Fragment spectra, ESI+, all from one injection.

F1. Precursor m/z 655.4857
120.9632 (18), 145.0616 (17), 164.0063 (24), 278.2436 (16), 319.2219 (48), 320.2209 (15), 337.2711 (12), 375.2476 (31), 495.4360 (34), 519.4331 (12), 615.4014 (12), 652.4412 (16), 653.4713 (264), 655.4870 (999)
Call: Tentative composition C39H68NaO6+. Eluted at 10.3 min.

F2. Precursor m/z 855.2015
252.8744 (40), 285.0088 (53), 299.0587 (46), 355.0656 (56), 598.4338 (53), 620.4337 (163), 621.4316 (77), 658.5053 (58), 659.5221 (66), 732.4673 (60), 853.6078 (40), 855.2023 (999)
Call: Likely siloxane background ion. A better scan would help confirm this. Eluted at 10.9 min.

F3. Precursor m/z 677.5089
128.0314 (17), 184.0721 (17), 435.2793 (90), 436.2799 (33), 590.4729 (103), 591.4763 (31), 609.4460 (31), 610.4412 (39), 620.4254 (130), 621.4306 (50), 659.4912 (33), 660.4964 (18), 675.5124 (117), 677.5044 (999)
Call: Ion C37H70N2NaO7+, likely [M+Na]+ of C37H70N2O7; structure open. A better scan would help confirm this. Eluted at 10.8 min.
Possible structures for C37H70N2O7 [M+Na]+ (probability): 43% CC(C)CCCCCCCCCCCC(=O)OC(CCCCCCCCCCCC(C)C)CC(=O)NCC(=O)NC(CO)C(=O)O | 6% NAGlySer 15:0/17:0, CCCCCCCCCCCCCCC(=O)OC(CCCCCCCC)CCCCCCCC(=O)NCC(=O)NC(CO)C(=O)O | 4% CCCC(C)CCCCCCCCCC(CC(=O)NCC(=O)NC(CO)C(=O)O)OC(=O)CCCCCCCCCCCC(C)C | 47% something else
Peak formulas, by exact mass: 128.0314 = C3H7NNaO3+ | 435.2793 = C22H40N2NaO5+ | 659.4912 = C37H68N2NaO6+ loss of H2O | 677.5044 = precursor

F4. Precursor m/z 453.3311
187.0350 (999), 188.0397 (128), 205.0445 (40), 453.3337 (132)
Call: Tentative composition C28H46NaO3+. Eluted at 10.6 min.
Possible structures for C28H46O3 [M+Na]+ (probability): 11% Cc1c(O)cc2c(c1C=O)OC(C)(CCCC(C)CCCC(C)CCCC(C)C)CC2 | 10% Cc1cc(O)c(C=O)c2c1OC(C)(CCCC(C)CCCC(C)CCCC(C)C)CC2 | 6% CC(=O)c1c(O)ccc2c1OC(C)(CCCC(C)CCCC(C)CCCC(C)C)CC2 | 4% CC(=O)c1cc2c(cc1O)OC(C)(CCCC(C)CCCC(C)CCCC(C)C)CC2 | 69% something else
Peak formulas, by exact mass: 187.0350 = C9H8NaO3+ | 453.3337 = precursor

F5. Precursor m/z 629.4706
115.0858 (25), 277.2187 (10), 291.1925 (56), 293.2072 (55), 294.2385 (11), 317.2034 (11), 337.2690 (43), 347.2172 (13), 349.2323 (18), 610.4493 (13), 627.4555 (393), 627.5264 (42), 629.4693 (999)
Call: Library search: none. Formula candidates: C34H65N2O8+ (87% of fragment height). Small ions: 115.0858 C5H11N2O+. Eluted at 10.5 min.

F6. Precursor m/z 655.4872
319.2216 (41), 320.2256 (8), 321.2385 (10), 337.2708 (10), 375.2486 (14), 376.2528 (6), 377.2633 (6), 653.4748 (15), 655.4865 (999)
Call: Ion C39H68NaO6+, likely [M+Na]+ of C39H68O6; structure open. Eluted at 10.6 min.

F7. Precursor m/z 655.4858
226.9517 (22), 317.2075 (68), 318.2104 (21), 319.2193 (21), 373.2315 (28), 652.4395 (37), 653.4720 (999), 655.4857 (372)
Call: Tentative composition C39H68NaO6+. A better scan would help confirm this. Eluted at 10.5 min.

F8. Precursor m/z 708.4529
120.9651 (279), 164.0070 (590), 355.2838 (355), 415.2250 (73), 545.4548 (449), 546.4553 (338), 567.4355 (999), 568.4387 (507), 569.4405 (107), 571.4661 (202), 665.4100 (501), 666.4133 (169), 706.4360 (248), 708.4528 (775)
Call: Ion C37H68NNaO8P+, likely [M+Na]+ of C37H68NO8P; structure open. Eluted at 10.3 min.
Peak formulas, by exact mass: 164.0070 = C2H8NNaO4P+ | 571.4661 = C35H64NaO4+ loss of C2H4NO4P | 665.4100 = C35H63NaO8P+ loss of C2H5N | 708.4528 = precursor

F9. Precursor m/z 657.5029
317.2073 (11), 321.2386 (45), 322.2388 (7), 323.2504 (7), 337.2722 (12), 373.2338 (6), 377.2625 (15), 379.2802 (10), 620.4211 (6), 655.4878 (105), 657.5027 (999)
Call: Composition C39H70NaO6+; not identified further. Eluted at 10.9 min.

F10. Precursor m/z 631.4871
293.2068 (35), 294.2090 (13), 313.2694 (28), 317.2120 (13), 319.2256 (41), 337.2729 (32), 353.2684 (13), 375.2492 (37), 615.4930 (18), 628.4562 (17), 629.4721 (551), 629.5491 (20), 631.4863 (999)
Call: Composition C37H68NaO6+; not identified further. Eluted at 10.7 min.

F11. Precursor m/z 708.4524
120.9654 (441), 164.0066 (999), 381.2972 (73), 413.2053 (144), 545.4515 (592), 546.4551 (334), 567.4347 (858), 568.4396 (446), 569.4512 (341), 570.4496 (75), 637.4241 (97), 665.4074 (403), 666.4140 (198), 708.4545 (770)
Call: Ion C37H68NNaO8P+, likely [M+Na]+ of C37H68NO8P; structure open. Likely class: Glycerophospholipids. Eluted at 9.9 min.
Peak formulas, by exact mass: 164.0066 = C2H8NNaO4P+ | 665.4074 = C35H63NaO8P+ loss of C2H5N | 708.4545 = precursor

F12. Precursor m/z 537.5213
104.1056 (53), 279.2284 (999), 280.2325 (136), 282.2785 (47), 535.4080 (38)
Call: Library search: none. Formula candidates: C35H69O3+ (50% of fragment height). Small ions: 104.1056 C5H14NO+. Eluted at 8.9 min.

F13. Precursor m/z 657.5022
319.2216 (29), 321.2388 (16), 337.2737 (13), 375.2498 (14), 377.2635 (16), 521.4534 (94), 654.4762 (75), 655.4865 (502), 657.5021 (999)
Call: Composition C39H70NaO6+; not identified further. Eluted at 10.6 min.

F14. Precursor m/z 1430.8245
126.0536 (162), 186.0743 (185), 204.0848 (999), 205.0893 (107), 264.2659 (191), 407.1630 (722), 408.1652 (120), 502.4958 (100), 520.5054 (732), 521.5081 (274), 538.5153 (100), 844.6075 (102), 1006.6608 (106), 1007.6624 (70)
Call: [M+H]+ of C68H123N3O28; a weak lead is i-Forssman d18:1/16:0, CCCCCCCCCCCCCC=CC(O)C(COC1OC(CO)C(OC2OC(CO)C(O)C(OC3OC(CO)C(O)C(OC4OC(CO)C(O)C(OC5OC(CO)C(O)C(O)C5NC(C)=O)C4NC(C)=O)C3O)C2O)C(O)C1O)NC(=O)CCCCCCCCCCCCCCC or something close to it. Eluted at 9.3 min.
Possible structures for C68H123N3O28 [M+H]+ (probability): 19% Forssman d18:1/16:0, CCCCCCCCCCCCCC=CC(O)C(COC1OC(CO)C(OC2OC(CO)C(OC3OC(CO)C(O)C(OC4OC(CO)C(O)C(OC5OC(CO)C(O)C(O)C5NC(C)=O)C4NC(C)=O)C3O)C(O)C2O)C(O)C1O)NC(=O)CCCCCCCCCCCCCCC | 17% i-Forssman d18:1/16:0, CCCCCCCCCCCCCC=CC(O)C(COC1OC(CO)C(OC2OC(CO)C(O)C(OC3OC(CO)C(O)C(OC4OC(CO)C(O)C(OC5OC(CO)C(O)C(O)C5NC(C)=O)C4NC(C)=O)C3O)C2O)C(O)C1O)NC(=O)CCCCCCCCCCCCCCC | 4% CCCCCCCCCCCCCC=CC(O)C(COC1OC(CO)C(OC2OC(CO)C(OC3OC(CO)C(O)C(OC4OC(COC5OC(CO)C(O)C(O)C5NC(C)=O)C(O)C(O)C4NC(C)=O)C3O)C(O)C2O)C(O)C1O)NC(=O)CCCCCCCCCCCCCCC | 60% something else
Peak formulas, by exact mass: 126.0536 = C6H8NO2+ | 186.0743 = C8H12NO4+ | 204.0848 = C8H14NO5+ | 264.2659 = C18H34N+ | 502.4958 = C34H64NO+

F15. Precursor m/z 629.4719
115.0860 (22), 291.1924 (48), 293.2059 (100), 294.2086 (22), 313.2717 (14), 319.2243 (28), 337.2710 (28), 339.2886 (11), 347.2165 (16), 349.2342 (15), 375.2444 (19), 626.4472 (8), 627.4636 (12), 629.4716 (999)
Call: Tentative composition C37H66NaO6+. Eluted at 10.7 min.
Peak formulas, by exact mass: 313.2717 = C19H37O3+ | 339.2886 = C21H39O3+ | 375.2444 = C21H36NaO4+ | 629.4716 = precursor

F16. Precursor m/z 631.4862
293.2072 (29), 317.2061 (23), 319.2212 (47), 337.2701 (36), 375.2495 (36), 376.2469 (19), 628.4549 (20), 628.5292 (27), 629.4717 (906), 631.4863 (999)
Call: Composition C37H68NaO6+; not identified further. Eluted at 10.7 min.

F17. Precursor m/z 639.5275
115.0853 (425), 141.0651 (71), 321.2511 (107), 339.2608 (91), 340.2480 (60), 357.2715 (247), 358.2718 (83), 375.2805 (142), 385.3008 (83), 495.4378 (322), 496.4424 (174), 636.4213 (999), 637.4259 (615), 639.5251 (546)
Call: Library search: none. No formula scored well. Small ions: 115.0853 C5H11N2O+. Eluted at 9.9 min.

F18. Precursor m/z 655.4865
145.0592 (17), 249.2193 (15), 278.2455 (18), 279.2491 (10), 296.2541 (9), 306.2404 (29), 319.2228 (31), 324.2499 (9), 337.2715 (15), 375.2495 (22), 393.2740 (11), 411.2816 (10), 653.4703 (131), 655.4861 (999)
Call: Tentative composition C39H68NaO6+. Eluted at 10.4 min.

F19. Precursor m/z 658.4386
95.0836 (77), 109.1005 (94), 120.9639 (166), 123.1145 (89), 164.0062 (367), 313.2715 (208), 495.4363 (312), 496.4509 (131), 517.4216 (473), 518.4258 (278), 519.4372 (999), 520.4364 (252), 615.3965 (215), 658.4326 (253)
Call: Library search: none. No formula scored well. Losses from the precursor: C2H8NO4P to 517.4216. Small ions: 109.1005 C8H13+. Eluted at 10.0 min.

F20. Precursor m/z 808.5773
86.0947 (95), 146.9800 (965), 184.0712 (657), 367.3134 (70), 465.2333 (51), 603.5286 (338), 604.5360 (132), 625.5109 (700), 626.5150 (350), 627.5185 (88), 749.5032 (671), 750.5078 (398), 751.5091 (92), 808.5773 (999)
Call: Composition C44H84NNaO8P+; not identified further. Eluted at 9.5 min.
Peak formulas, by exact mass: 86.0947 = C5H12N+ | 146.9800 = C2H5NaO4P+ | 367.3134 = C21H44NaO3+ | 465.2333 = C23H39NaO6P+ | 626.5150 = C35H74NNaO4P+ loss of C9H10O4 | 749.5032 = C41H75NaO8P+ loss of C3H9N | 808.5773 = precursor

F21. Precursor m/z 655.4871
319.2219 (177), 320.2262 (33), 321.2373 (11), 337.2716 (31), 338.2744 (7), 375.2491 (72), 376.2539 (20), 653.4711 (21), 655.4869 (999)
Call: Ion C39H68NaO6+, likely [M+Na]+ of C39H68O6; structure open. Eluted at 10.6 min.

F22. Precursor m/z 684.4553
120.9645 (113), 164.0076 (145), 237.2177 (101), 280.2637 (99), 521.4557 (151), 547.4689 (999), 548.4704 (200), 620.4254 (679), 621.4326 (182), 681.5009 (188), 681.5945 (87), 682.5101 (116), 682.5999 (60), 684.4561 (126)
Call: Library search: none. Formula candidates: C37H67NO8P+ (77% of fragment height). Eluted at 10.8 min.

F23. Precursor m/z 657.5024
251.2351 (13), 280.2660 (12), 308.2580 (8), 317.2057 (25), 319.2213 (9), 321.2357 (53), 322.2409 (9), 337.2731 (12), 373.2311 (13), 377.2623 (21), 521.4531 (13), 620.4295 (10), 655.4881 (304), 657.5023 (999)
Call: Composition C39H70NaO6+; not identified further. A better scan would help confirm this. Eluted at 10.9 min.

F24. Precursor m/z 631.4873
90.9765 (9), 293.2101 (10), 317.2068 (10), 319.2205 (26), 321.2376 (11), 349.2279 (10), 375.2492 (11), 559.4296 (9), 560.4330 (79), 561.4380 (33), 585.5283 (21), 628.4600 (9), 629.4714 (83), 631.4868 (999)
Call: Composition C37H68NaO6+; not identified further. A better scan would help confirm this. Eluted at 10.9 min.

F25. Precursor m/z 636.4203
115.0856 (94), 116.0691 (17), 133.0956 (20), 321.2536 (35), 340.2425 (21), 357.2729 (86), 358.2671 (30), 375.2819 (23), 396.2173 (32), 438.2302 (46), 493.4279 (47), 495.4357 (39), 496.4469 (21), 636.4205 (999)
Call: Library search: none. No formula scored well. Small ions: 116.0691 C5H10NO2+, 115.0856 C5H11N2O+. Eluted at 9.9 min.

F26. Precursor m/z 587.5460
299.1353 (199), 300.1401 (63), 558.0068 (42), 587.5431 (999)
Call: Composition C36H72N2NaO2+; not identified further. Another ion of the same compound would help confirm this. Eluted at 9.4 min.

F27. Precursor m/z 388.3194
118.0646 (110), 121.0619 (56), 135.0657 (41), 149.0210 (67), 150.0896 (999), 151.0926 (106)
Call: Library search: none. Formula candidates: C25H42NO2+ (63% of fragment height). Top candidate: [M+H]+ of C25H41NO2. Assuming C25H42NO2+: peaks explained: 150.0896 C9H12NO+, 118.0646 C8H8N+. Eluted at 9.7 min.

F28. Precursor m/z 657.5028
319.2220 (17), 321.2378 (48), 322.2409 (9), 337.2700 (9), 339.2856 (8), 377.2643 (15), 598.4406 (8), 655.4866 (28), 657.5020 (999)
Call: Ion C39H70NaO6+, likely [M+Na]+ of C39H70O6; structure open. Eluted at 10.9 min.

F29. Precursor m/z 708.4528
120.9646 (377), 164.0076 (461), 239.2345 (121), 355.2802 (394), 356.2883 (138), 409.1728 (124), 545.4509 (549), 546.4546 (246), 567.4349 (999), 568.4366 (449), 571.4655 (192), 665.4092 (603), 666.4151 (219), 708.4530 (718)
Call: Ion C37H68NNaO8P+, likely [M+Na]+ of C37H68NO8P; structure open. Eluted at 10.3 min.
Peak formulas, by exact mass: 239.2345 = C16H31O+ | 409.1728 = C19H31NaO6P+ | 571.4655 = C35H64NaO4+ loss of C2H4NO4P | 665.4092 = C35H63NaO8P+ loss of C2H5N | 708.4530 = precursor

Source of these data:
Source given for the study: food metagenome
Acquired on: maXis
Run details: extract: ethanol; method: C18 reversed-phase UHPLC, maXis Impact, positive mode; material: turkey
Study: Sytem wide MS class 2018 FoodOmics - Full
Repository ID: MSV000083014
